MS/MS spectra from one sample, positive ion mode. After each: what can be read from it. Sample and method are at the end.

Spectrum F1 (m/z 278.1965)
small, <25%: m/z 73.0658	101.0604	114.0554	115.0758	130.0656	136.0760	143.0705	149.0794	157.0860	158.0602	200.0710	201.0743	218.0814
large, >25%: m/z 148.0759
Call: Ion formula probably C13H28NO5+. The call may need more than this one scan. Confidence 0.56. Observed at 5.8 min.

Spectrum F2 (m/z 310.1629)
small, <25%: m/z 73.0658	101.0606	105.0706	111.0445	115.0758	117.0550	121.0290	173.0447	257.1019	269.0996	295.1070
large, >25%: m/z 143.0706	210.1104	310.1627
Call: Small ions: 117.0550 C5H9O3+, 115.0758 C6H11O2+, 111.0445 C6H7O2+, 105.0706 C8H9+, 101.0606 C5H9O2+. Observed at 5.8 min.

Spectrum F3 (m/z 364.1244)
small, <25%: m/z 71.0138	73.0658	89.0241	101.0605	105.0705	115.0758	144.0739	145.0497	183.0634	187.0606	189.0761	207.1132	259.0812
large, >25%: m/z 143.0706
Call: Small ions: 115.0758 C6H11O2+, 105.0705 C8H9+, 101.0605 C5H9O2+. Candidate ion formulas, none certain: C14H22NO10+ 0.23. Observed at 5.8 min.

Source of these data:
Organism: Fusarium fujikuroi
Mass spectrometer: Q Exactive
Treatment: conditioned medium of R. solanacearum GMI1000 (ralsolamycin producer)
Medium: high-nitrogen ICI medium (60 mM NH4NO3)
Material: culture extract
Title: Fusarium
